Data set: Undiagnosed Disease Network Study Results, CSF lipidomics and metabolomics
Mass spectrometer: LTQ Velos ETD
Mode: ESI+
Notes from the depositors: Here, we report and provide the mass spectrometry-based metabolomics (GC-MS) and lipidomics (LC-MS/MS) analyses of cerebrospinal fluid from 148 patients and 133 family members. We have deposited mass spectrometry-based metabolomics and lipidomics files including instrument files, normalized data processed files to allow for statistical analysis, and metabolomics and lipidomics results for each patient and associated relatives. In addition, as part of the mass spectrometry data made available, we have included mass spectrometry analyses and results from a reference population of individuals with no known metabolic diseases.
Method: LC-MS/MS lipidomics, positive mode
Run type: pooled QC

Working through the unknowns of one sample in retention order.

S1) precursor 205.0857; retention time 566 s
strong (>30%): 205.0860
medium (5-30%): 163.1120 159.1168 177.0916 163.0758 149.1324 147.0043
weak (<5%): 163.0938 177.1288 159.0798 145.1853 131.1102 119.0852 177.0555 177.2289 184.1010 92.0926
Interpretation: Composition C12H13O3+; not identified further. A better scan would help confirm this.

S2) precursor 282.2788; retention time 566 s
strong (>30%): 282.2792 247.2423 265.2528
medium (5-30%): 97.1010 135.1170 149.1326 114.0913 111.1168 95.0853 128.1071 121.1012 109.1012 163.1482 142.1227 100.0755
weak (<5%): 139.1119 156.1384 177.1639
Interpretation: A weak lead: FA 18:1 amide, C18H35NO, [M+H]+. Estimated probability 0.53.
Peaks:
95.0853 C7H11+
97.1010 C7H13+
100.0755 C5H10NO+
109.1012 C8H13+
111.1168 C8H15+
114.0913 C6H12NO+
121.1012 C9H13+
128.1071 C7H14NO+
135.1170 C10H15+
139.1119 C9H15O+
142.1227 C8H16NO+
149.1326 C11H17+
156.1384 C9H18NO+
247.2423 C18H31+ (loss of H2O + NH3)
265.2528 C18H33O+ (loss of NH3)
282.2792 C18H36NO+ (precursor)

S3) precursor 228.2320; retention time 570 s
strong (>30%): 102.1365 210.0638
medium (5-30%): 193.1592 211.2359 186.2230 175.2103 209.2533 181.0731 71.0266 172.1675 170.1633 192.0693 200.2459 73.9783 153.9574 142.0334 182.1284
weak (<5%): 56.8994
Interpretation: Ion formula probably C14H30NO+. A better scan would help confirm this.

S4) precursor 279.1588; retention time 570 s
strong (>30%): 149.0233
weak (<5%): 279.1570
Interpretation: Likely formula C16H22O4 ([M+H]+, ion C16H23O4+). Likely class: Benzene and substituted derivatives. Estimated probability 0.87.
Candidates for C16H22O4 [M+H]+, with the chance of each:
Dibutyl phthalate, CCCCOC(=O)c1ccccc1C(=O)OCCCC 0.30
Octyl hydrogen phthalate, CCCCCCCCOC(=O)c1ccccc1C(=O)O 0.06
Diisobutyl phthalate, CC(C)COC(=O)c1ccccc1C(=O)OCC(C)C 0.06
something else 0.58
Peaks:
149.0233 C8H5O3+
279.1570 C16H23O4+ (precursor)

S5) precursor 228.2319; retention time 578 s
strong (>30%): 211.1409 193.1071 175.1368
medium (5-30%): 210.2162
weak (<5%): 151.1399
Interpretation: Ion formula probably C14H30NO+. A better scan would help confirm this. Some main peaks are unassigned, so the spectrum may be mixed.

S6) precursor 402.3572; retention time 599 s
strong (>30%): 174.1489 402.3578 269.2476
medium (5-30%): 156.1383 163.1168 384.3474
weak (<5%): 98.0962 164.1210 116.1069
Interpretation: Likely formula C23H47NO4 ([M+H]+, ion C23H48NO4+). A better scan would help confirm this. Estimated probability 0.88.
Peaks:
156.1383 C9H18NO+
174.1489 C9H20NO2+
269.2476 C17H33O2+
384.3474 C23H46NO3+ (loss of H2O)
402.3578 C23H48NO4+ (precursor)

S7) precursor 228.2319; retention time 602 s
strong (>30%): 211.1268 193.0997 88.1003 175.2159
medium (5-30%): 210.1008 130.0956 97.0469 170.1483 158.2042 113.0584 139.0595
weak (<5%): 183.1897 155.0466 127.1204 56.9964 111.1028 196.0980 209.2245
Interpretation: Ion formula probably C14H30NO+. A better scan would help confirm this.

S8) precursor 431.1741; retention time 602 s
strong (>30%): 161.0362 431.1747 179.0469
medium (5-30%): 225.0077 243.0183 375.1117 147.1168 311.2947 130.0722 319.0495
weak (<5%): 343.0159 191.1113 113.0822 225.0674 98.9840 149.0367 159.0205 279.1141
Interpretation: Ion formula probably C20H33O6P2+. Estimated probability 0.52.
Candidates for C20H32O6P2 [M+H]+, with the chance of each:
COP1OCC2(CO1)COP(Oc1ccc(C(C)(C)C)cc1C(C)(C)C)OC2 (in silico) 0.18
something else 0.82
Peaks:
147.1168 C11H15+
161.0362 C6H10O3P+
225.0077 C6H11O5P2+
243.0183 C6H13O6P2+
319.0495 C12H17O6P2+
375.1117 C16H25O6P2+ (loss of C4H8)
431.1747 C20H33O6P2+ (precursor)
